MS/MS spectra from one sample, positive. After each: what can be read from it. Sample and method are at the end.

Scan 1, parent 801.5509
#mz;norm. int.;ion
203.1429;447;C14H19O+
219.1743;9999;C15H23O+
728.4612;731;C44H62N3O6+ (C4H11N lost)
784.5250;3701;C48H70N3O6+ (NH3 lost)
801.5498;6445;C48H73N4O6+ (precursor)
[M+NH4]+ of C48H69N3O6; best candidate, uncertain: Irganox 3114, CC(C)(C)c1cc(Cn2c(=O)n(Cc3cc(C(C)(C)C)c(O)c(C(C)(C)C)c3)c(=O)n(Cc3cc(C(C)(C)C)c(O)c(C(C)(C)C)c3)c2=O)cc(C(C)(C)C)c1O. Confidence 0.66. Retention 5.7 min.
Chance of each structure for C48H69N3O6 [M+NH4]+: Irganox 3114, CC(C)(C)c1cc(Cn2c(=O)n(Cc3cc(C(C)(C)C)c(O)c(C(C)(C)C)c3)c(=O)n(Cc3cc(C(C)(C)C)c(O)c(C(C)(C)C)c3)c2=O)cc(C(C)(C)C)c1O 66%; something else 34%

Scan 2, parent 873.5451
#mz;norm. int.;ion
88.0776;705;
88.1124;2741;
89.1147;757;
90.0891;856;
219.1728;2627;C15H23O+
220.1784;1391;
327.2914;1722;C20H39O3+
613.4841;745;
613.5132;9999;
613.5339;3137;
631.3097;1511;
632.3083;1008;
687.3806;1050;C35H60O11P+
688.3900;1183;
688.4040;1051;
785.5228;5835;
807.5118;3560;C45H76O10P+ (CH6O3 lost)
814.5443;1000;
Probably PI 37:4, C46H81O13P, as [M+H]+. Confidence 0.71. Retention 5.7 min.

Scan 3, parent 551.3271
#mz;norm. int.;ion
327.0780;2519;C18H16O4P+
383.1407;3713;C22H24O4P+
439.2029;6762;C26H32O4P+
495.2671;6274;C30H40O4P+ (C4H8 lost)
551.3301;9999;C34H48O4P+ (precursor)
[M+H]+ of C34H47O4P; best candidate, uncertain: bis(2,4-ditert-butylphenyl) phenyl phosphate, CC(C)(C)c1ccc(OP(=O)(Oc2ccccc2)Oc2ccc(C(C)(C)C)cc2C(C)(C)C)c(C(C)(C)C)c1. Class: Organic phosphoric acids and derivatives. Confidence 0.55. Retention 5.7 min.
Chance of each structure for C34H47O4P [M+H]+: bis(2,4-ditert-butylphenyl) phenyl phosphate, CC(C)(C)c1ccc(OP(=O)(Oc2ccccc2)Oc2ccc(C(C)(C)C)cc2C(C)(C)C)c(C(C)(C)C)c1 55%; something else 45%

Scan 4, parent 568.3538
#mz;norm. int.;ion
327.0760;609;C18H16O4P+
383.1410;1759;C22H24O4P+
439.2026;5956;C26H32O4P+
495.2648;3867;C30H40O4P+ (C4H11N lost)
551.3261;9999;C34H48O4P+ (NH3 lost)
568.3549;1355;C34H51NO4P+ (precursor)
Ion C34H51NO4P+, likely [M+NH4]+ of C34H47O4P; structure open. Confidence 0.90. Retention 5.7 min.
Chance of each structure for C34H47O4P [M+NH4]+: bis(2,4-ditert-butylphenyl) phenyl phosphate, CC(C)(C)c1ccc(OP(=O)(Oc2ccccc2)Oc2ccc(C(C)(C)C)cc2C(C)(C)C)c(C(C)(C)C)c1 22%; CC(C)(C)c1ccc(OP(=O)(Oc2ccc(C(C)(C)C)cc2)Oc2ccc(C(C)(C)C)cc2C(C)(C)C)cc1 (in silico) 12%; something else 66%

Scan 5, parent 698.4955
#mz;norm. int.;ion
119.0864;1581;C9H11+
267.2680;1655;C18H35O+
413.3279;4528;C24H45O5+
529.3885;2358;C33H53O5+
547.3992;7275;C33H55O6+
681.4686;9999;C42H65O7+ (NH3 lost)
698.4997;6186;C42H68NO7+ (precursor)
Best ion formula, uncertain: C42H68NO7+. Confidence 0.64. Retention 5.8 min.
Chance of each structure for C42H64O7 [M+NH4]+: CCCCCCCCCCCCCCCCCC(=O)OCC(O)C1OC(c2ccc(C)c(C)c2)OC2COC(c3ccc(C)c(C)c3)OC21 23%; something else 77%

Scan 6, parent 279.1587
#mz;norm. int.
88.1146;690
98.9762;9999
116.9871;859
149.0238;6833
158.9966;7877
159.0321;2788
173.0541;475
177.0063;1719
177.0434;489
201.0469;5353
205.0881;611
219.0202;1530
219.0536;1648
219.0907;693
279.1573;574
Reads as calcium adduct ion (CaC10H27N2O4+). Confidence 0.73. Retention 6.0 min.

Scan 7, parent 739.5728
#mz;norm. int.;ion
556.5054;2090;
680.4982;3615;C37H72NNaO6P+ (C3H9N lost)
739.5693;9999;C40H81N2NaO6P+ (precursor)
Ion C40H81N2NaO6P+, likely [M+Na]+ of C40H81N2O6P; structure open. Class: Sphingolipids. Confidence 0.89. Retention 6.1 min.

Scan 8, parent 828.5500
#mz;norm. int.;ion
645.4843;1594;
769.4772;1988;C43H71NaO8P+ (C3H9N lost)
825.9017;127;
828.5502;9999;C46H80NNaO8P+ (precursor)
Ion C46H80NNaO8P+, likely [M+Na]+ of C46H80NO8P; structure open. Class: Glycerophospholipids. Confidence 0.84. Retention 6.1 min.

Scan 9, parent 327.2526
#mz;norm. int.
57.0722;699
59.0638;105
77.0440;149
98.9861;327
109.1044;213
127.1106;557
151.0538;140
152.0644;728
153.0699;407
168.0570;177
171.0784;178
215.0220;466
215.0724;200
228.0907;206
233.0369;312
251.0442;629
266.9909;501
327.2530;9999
Best ion formula, uncertain: C19H35O4+. This spectrum alone may not be enough to confirm it. Retention 6.4 min.

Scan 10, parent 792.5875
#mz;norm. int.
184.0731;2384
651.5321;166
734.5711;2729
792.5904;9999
Best ion formula, uncertain: C46H83NO7P+. Retention 6.5 min.

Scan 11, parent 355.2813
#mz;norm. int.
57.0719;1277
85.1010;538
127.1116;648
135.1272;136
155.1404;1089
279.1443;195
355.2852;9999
Best ion formula, uncertain: C21H39O4+. This scan alone may not settle the call. Retention 6.5 min.

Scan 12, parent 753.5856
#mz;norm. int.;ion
385.2634;216;
421.2657;180;
570.5051;356;
570.5330;885;
580.5375;1936;
581.5545;212;
658.2176;169;
672.2411;114;
693.2812;173;
694.5127;2663;C38H74NNaO6P+ (C3H9N lost)
751.1933;120;
753.5802;9999;C41H83N2NaO6P+ (precursor)
Probably SM 36:1;O2, C41H83N2O6P, as [M+Na]+. This scan alone may not settle the call. Confidence 0.72. Retention 6.5 min.

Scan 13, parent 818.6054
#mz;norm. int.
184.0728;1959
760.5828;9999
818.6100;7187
Best ion formula, uncertain: C48H85NO7P+. This scan alone may not settle the call. Retention 6.6 min.

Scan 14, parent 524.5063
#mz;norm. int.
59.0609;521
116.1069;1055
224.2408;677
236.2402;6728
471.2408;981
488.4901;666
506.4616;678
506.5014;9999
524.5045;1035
Best ion formula, uncertain: C33H66NO3+. This scan alone may not settle the call. Retention 6.6 min.

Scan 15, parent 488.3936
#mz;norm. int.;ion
127.1112;828;C8H15O+
299.2198;742;C17H31O4+
327.2522;9999;C19H35O4+
355.2841;633;C21H39O4+
430.3783;1323;
488.3946;4243;C27H54NO6+ (precursor)
Best ion formula, uncertain: C27H54NO6+. Retention 6.7 min.

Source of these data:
Sample origin: Homo sapiens
Material: vitreous body
Clinical group: retinal detachment
Method: positive mode
Study: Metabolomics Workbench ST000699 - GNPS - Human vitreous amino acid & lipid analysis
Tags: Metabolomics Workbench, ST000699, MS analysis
